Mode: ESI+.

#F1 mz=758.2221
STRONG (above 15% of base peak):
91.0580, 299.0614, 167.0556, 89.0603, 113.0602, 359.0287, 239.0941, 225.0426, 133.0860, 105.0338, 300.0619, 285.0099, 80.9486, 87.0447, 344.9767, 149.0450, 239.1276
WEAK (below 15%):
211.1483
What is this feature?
Low-mass fragments fit 89.0603 C4H9O2+, 87.0447 C4H7O2+. Often a marker: 89.0603 (polyethylene glycol unit); isomers are possible. Retention time: 4.1 min.

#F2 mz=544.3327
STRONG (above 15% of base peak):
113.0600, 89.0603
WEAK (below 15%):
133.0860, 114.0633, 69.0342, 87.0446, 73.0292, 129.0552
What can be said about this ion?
[M+NH4]+ of C24H46O12; a weak lead is C=C(C)C(=O)OCCOCCOCCOCCOCCOCCOCCOCCOCCOCCO or something close to it. Retention time: 4.0 min.
Chance of each structure for C24H46O12 [M+NH4]+: 0.41 C=C(C)C(=O)OCCOCCOCCOCCOCCOCCOCCOCCOCCOCCO; 0.07 C#COCCOCCOCCOCCOCCOCCOCCOCCOCCOCCOCCO; 0.52 something else
Assigned peaks: 113.0600: C6H9O2+; 89.0603: C4H9O2+; 87.0446: C4H7O2+; 69.0342: C4H5O+

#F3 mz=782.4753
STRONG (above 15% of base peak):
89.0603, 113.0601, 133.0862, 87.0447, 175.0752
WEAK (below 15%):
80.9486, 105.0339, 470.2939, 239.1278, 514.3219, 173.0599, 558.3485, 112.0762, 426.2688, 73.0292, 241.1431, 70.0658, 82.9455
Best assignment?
Low-mass fragments fit 89.0603 C4H9O2+, 87.0447 C4H7O2+, 73.0292 C3H5O2+. Often a marker: 89.0603 (polyethylene glycol unit); isomers are possible. Retention time: 4.1 min.

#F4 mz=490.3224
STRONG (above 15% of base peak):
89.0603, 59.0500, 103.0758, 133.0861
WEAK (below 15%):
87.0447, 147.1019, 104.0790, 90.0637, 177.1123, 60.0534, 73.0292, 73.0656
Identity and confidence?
Likely COCCOCCOCCOCCOCCOCCOCCOCCOCCOCCO (C21H44O11, [M+NH4]+). Likely class: Organooxygen compounds. Retention time: 4.1 min.
Chance of each structure for C21H44O11 [M+NH4]+: 0.73 COCCOCCOCCOCCOCCOCCOCCOCCOCCOCCO; 0.27 something else
Assigned peaks: 147.1019: C7H15O3+ (piece *CCOCCOCCOC); 103.0758: C5H11O2+ (piece *CCOCCOC); 89.0603: C4H9O2+; 87.0447: C4H7O2+; 59.0500: C3H7O+

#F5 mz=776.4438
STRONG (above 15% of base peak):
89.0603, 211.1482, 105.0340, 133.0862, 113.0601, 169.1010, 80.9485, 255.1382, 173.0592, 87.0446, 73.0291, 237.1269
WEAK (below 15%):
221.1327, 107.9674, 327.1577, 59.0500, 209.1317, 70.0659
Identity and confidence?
Low-mass fragments fit 89.0603 C4H9O2+, 87.0446 C4H7O2+, 73.0291 C3H5O2+, 70.0659 C4H8N+, 59.0500 C3H7O+. Often a marker: 89.0603 (polyethylene glycol unit); isomers are possible. Retention time: 4.1 min.

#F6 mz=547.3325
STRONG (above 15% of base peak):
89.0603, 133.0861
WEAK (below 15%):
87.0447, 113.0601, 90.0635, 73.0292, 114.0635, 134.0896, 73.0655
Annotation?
Likely dodecaethylene glycol, OCCOCCOCCOCCOCCOCCOCCOCCOCCOCCOCCOCCO (C24H50O13, [M+H]+). Retention time: 4.1 min.
Chance of each structure for C24H50O13 [M+H]+: 0.83 dodecaethylene glycol, OCCOCCOCCOCCOCCOCCOCCOCCOCCOCCOCCOCCO; 0.17 something else
Assigned peaks: 113.0601: C6H9O2+; 89.0603: C4H9O2+ (piece *CCOCCO); 87.0447: C4H7O2+

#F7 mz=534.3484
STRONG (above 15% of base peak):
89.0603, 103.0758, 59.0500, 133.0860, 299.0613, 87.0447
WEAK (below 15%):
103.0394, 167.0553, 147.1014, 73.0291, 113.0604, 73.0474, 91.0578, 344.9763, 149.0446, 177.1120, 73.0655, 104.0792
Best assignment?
Likely COCCOCCOCCOCCOCCOCCOCCOCCOCCOCCOCCO (C23H48O12, [M+NH4]+). Retention time: 4.1 min.
Chance of each structure for C23H48O12 [M+NH4]+: 0.71 COCCOCCOCCOCCOCCOCCOCCOCCOCCOCCOCCO; 0.29 something else
Assigned peaks: 177.1120: C8H17O4+; 167.0553: C5H11O6+; 149.0446: C5H9O5+; 147.1014: C7H15O3+ (piece *CCOCCOCCOC); 113.0604: C6H9O2+; 103.0758: C5H11O2+ (piece *CCOCCOC); 103.0394: C4H7O3+; 89.0603: C4H9O2+; 87.0447: C4H7O2+; 73.0291: C3H5O2+; 59.0500: C3H7O+

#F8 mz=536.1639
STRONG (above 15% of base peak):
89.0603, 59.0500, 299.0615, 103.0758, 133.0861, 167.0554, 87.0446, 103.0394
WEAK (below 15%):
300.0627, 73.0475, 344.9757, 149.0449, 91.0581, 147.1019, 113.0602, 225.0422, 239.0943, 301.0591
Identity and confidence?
Likely siloxane background ion. This scan alone may not settle the call. Retention time: 4.0 min.

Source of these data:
Sample origin: Theonella swinhoei
Mass spectrometer: Q Exactive
Run details: strain: yellow chemotype
Data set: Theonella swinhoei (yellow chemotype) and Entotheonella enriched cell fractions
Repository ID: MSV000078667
